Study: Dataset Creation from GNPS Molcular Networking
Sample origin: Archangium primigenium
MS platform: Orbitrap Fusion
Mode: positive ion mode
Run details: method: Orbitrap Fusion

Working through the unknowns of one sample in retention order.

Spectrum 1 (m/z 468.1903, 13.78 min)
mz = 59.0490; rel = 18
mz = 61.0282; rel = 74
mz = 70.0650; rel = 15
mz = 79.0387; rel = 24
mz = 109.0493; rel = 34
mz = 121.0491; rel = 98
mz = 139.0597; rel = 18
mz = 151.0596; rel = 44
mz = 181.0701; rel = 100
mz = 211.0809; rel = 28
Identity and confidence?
Small ions: 151.0596 C5H11O5+, 121.0491 C4H9O4+, 109.0493 C3H9O4+, 79.0387 C2H7O3+, 70.0650 C4H8N+, 61.0282 C2H5O2+, 59.0490 C3H7O+.

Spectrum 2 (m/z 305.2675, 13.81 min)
mz = 57.0697; rel = 65; assignment = C4H9+
mz = 71.0853; rel = 57; assignment = C5H11+
mz = 85.1009; rel = 43; assignment = C6H13+
mz = 87.0437; rel = 36; assignment = C4H7O2+
mz = 89.0594; rel = 96
mz = 111.1165; rel = 68; assignment = C8H15+ (loss of C9H22O4)
mz = 208.0025; rel = 37
mz = 230.0598; rel = 34
mz = 253.8800; rel = 100
mz = 260.0587; rel = 51
What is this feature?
Ion formula probably C17H37O4+. The call may need more than this one scan. Estimated probability 0.71.
Structure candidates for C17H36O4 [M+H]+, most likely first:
- 2-[2-(2-undecoxyethoxy)ethoxy]ethanol, CCCCCCCCCCCOCCOCCOCCO, p=0.10
- none of these, p=0.90

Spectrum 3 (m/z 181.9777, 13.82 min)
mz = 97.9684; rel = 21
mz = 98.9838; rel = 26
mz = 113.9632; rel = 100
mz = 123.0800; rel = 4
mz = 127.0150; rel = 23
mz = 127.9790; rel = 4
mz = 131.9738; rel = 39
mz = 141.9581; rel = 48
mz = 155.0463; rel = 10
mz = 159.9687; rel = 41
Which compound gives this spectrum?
Reads as inorganic or metal-containing ion. Estimated probability 0.80.

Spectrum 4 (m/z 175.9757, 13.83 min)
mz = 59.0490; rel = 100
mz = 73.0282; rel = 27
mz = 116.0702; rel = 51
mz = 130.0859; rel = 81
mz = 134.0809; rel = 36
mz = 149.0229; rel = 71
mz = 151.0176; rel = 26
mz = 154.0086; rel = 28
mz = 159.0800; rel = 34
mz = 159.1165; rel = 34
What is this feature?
No confident match or formula.

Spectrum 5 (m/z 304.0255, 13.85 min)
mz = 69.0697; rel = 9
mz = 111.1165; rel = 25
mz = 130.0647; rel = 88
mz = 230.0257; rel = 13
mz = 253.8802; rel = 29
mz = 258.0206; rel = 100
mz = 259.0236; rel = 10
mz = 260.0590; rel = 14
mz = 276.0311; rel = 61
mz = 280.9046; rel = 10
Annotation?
Formula candidates: C14H10NO5S+, score 0.13. Precursor loses CO to 276.0311, CH2O2 to 258.0206, C2H2O3 to 230.0257. Small ions: 130.0647 C9H8N+, 69.0697 C5H9+.

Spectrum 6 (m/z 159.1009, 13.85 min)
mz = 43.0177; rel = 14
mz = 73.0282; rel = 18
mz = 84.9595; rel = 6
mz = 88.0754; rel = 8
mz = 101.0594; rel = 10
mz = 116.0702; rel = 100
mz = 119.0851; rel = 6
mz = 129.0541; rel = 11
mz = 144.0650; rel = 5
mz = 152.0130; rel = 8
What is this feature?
Ion C8H15O3+, likely [M+H]+ of C8H14O3; structure open. Some main peaks are unassigned, so the spectrum may be mixed.

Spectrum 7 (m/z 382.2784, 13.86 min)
mz = 59.0490; rel = 20; assignment = C3H7O+
mz = 87.0437; rel = 100; assignment = C4H7O2+
mz = 88.0472; rel = 3
mz = 89.0593; rel = 6; assignment = C4H9O2+
mz = 101.0593; rel = 11; assignment = C5H9O2+
mz = 117.0906; rel = 6; assignment = C6H13O2+
mz = 130.0647; rel = 3
mz = 171.1376; rel = 4
What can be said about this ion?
Ion C18H40NO7+, likely [M+NH4]+ of C18H36O7; structure open. Estimated probability 0.88.

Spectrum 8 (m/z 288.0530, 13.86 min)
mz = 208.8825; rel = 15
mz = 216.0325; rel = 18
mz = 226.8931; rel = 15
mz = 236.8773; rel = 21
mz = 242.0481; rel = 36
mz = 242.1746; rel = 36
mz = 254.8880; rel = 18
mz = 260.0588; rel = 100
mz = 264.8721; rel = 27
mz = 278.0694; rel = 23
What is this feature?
Precursor loses CO to 260.0588, CH2O2 to 242.0481.
